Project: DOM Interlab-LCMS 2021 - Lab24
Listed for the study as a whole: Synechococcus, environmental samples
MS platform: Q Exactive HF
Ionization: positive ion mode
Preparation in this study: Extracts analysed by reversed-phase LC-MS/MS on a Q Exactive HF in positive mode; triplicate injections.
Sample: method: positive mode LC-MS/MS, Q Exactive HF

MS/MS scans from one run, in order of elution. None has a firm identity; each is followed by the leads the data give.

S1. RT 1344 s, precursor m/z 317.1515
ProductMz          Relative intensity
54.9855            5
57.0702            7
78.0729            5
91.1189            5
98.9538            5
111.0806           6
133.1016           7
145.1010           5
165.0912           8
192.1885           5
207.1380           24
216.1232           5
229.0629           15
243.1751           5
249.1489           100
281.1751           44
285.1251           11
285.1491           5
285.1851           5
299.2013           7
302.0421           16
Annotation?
Losses from the precursor: CH4O to 285.1251, HCl to 281.1751. Small ions: 165.0912 C10H13O2+, 133.1016 C10H13+, 57.0702 C4H9+. Formula candidates: C16H26ClO4+ (score 0.17, explains 63%). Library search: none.

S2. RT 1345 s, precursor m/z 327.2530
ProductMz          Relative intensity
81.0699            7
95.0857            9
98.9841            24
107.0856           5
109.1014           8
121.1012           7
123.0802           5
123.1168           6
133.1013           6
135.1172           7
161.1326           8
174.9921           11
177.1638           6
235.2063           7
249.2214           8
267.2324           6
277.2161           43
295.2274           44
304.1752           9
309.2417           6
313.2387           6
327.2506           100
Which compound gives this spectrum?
Losses from the precursor: H2O to 309.2417, CH4O to 295.2274, C2H4O2 to 267.2324. Small ions: 121.1012 C9H13+, 109.1014 C8H13+, 95.0857 C7H11+. No confident formula. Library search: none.

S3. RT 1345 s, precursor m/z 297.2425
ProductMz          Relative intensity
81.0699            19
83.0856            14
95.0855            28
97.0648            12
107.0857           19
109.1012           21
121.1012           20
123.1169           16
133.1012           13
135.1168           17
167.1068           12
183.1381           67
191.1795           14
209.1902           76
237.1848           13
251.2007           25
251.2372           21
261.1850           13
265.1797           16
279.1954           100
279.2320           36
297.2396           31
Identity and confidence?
Losses from the precursor: H2O to 279.2320, CH2O2 to 251.2372, C2H6O to 251.2007. Assigned ions: 279.2320 C18H31O2+, 209.1902 C14H25O+, 183.1381 C11H19O2+. Composition C18H33O3+; not identified further.

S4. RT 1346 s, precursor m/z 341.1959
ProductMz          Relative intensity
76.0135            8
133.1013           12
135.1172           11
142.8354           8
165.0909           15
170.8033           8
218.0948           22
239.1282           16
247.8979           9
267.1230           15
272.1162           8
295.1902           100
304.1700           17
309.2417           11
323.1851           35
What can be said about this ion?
Losses from the precursor: H2O to 323.1851, CH2O2 to 295.1902. Peaks explained: 323.1851 C18H27O5+, 295.1902 C17H27O4+. Best ion formula, uncertain: C18H29O6+.

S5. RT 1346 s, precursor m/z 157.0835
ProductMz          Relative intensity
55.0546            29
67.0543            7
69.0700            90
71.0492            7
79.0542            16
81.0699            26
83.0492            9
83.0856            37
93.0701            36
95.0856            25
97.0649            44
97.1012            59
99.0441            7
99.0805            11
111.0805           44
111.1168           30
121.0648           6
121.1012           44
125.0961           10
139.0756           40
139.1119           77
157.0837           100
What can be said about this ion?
Main product ions: 97.0649 C6H9O+, 69.0700 C5H9+. C6H14NaO3+; most likely C6H14O3 as [M+Na]+. No structure assigned.

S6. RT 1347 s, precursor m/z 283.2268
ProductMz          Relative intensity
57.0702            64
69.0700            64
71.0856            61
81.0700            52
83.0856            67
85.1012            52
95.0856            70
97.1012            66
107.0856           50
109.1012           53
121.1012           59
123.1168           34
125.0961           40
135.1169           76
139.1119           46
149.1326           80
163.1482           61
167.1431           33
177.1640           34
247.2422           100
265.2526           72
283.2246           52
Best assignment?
Small ions: 149.1326 C11H17+, 135.1169 C10H15+, 95.0856 C7H11+. No confident formula. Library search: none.

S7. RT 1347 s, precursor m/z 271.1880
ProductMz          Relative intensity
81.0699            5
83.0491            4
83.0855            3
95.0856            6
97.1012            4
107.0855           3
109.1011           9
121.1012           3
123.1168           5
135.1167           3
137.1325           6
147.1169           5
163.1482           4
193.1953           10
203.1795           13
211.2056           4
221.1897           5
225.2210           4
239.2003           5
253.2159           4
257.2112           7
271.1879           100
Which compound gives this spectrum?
No confident formula. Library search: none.

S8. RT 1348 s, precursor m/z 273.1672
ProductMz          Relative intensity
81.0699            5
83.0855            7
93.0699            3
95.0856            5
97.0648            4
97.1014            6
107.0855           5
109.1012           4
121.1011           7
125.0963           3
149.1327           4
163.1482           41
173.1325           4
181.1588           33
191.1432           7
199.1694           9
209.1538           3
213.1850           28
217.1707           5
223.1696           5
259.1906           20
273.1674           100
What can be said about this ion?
Small ions: 163.1482 C12H19+, 121.1011 C9H13+, 83.0855 C6H11+. No confident formula. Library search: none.

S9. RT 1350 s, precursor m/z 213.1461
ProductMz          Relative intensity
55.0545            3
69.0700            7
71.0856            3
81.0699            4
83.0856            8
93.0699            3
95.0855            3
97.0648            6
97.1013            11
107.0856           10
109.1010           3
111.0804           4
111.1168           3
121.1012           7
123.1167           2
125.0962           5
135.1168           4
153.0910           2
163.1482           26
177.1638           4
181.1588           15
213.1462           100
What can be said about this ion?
Best ion formula, uncertain: C10H22NaO3+.

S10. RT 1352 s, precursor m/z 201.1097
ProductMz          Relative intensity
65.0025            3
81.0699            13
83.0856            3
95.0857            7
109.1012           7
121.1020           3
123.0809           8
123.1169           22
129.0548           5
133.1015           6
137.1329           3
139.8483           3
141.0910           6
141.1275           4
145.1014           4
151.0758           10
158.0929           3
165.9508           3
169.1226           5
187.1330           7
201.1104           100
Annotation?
Best ion formula, uncertain: C8H18NaO4+. This spectrum alone may not be enough to confirm it.

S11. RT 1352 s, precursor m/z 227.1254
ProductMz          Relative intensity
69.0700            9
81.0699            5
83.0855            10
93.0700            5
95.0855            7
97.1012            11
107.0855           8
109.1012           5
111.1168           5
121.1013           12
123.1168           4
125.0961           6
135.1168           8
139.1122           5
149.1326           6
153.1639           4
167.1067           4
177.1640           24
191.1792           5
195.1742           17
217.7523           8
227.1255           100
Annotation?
Assigned ions: 121.1013 C9H13+, 97.1012 C7H13+, 83.0855 C6H11+, 69.0700 C5H9+. C10H20NaO4+; most likely C10H20O4 as [M+Na]+. No structure assigned.

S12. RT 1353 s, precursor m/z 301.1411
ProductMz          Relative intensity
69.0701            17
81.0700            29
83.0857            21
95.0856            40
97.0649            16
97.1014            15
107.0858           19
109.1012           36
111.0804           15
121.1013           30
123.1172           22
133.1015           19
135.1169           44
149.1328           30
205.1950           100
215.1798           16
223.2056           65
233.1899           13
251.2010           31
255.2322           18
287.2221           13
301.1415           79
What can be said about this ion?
Composition C16H22NaO4+; not identified further. Another ion of the same compound would help confirm this.

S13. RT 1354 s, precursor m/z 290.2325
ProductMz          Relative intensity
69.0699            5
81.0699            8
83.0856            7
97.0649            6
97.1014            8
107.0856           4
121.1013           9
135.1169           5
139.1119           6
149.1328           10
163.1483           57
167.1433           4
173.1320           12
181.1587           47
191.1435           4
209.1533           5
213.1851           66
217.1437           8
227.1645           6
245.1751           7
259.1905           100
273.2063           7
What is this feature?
Losses from the precursor: CH5N to 259.1905. Fragment formulas: 259.1905 C14H27O4+, 213.1851 C13H25O2+, 181.1587 C12H21O+, 163.1483 C12H19+. [M+NH4]+ of C15H28O4; a weak lead is Dimethyl brassylate, COC(=O)CCCCCCCCCCCC(=O)OC or something close to it. Class: Fatty Acyls.
Candidates for C15H28O4 [M+NH4]+, with the chance of each: Dimethyl brassylate, COC(=O)CCCCCCCCCCCC(=O)OC (27%); none of these (73%)

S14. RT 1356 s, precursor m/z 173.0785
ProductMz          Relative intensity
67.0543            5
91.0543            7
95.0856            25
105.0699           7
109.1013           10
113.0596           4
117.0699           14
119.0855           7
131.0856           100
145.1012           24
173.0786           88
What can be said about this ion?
Best ion formula, uncertain: C6H14NaO4+. This spectrum alone may not be enough to confirm it.

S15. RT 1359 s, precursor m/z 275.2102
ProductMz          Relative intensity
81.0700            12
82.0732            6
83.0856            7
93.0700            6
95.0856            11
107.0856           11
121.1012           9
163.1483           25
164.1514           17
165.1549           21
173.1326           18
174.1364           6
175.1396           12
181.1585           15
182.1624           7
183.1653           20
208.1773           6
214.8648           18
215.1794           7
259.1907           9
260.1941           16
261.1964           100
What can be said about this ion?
Small ions: 173.1326 C13H17+, 163.1483 C12H19+, 81.0700 C6H9+. No confident formula. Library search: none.

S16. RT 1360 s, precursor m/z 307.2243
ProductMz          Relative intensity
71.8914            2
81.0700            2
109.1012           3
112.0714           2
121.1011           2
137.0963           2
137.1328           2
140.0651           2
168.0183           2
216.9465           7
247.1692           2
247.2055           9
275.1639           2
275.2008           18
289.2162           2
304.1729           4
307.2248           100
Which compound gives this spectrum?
Composition C17H32NaO3+; not identified further. Another ion of the same compound would help confirm this.

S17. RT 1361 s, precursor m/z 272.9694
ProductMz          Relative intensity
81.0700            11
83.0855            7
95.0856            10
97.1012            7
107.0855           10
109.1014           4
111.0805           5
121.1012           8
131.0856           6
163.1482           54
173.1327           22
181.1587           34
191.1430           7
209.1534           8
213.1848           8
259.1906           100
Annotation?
No confident formula. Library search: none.

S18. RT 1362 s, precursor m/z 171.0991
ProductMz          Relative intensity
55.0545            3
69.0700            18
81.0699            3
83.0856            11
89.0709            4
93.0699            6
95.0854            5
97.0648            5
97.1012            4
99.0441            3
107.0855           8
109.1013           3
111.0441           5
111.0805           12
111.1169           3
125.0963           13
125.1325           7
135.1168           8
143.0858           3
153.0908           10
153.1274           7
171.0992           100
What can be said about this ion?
Small ions: 111.0441 C6H7O2+, 99.0441 C5H7O2+, 97.0648 C6H9O+. No confident formula. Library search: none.

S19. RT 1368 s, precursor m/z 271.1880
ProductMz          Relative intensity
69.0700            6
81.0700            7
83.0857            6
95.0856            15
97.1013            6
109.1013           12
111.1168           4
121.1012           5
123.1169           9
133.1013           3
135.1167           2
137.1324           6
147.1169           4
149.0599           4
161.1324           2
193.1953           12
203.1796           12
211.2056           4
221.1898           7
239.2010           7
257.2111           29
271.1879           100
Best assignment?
Small ions: 69.0700 C5H9+. No confident formula. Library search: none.

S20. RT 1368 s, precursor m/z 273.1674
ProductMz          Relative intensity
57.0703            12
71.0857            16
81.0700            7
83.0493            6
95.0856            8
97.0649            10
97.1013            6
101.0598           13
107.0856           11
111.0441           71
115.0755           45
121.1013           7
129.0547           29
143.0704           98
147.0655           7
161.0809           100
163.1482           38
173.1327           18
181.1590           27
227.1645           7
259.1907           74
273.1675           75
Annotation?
Small ions: 173.1327 C13H17+, 163.1482 C12H19+, 71.0857 C5H11+. No confident formula. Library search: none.

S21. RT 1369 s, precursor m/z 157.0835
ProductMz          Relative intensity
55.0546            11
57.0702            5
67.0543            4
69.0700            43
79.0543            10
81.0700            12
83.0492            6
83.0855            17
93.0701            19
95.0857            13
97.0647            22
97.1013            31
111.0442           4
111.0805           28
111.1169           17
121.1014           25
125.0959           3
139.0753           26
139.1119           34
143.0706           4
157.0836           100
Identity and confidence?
Main product ions: 97.0647 C6H9O+, 83.0855 C6H11+, 81.0700 C6H9+, 69.0700 C5H9+. C6H14NaO3+; most likely C6H14O3 as [M+Na]+. No structure assigned.

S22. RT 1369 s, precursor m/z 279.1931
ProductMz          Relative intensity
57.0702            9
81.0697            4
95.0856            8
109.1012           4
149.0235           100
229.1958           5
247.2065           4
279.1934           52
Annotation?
Composition C15H28NaO3+; not identified further. Another ion of the same compound would help confirm this.
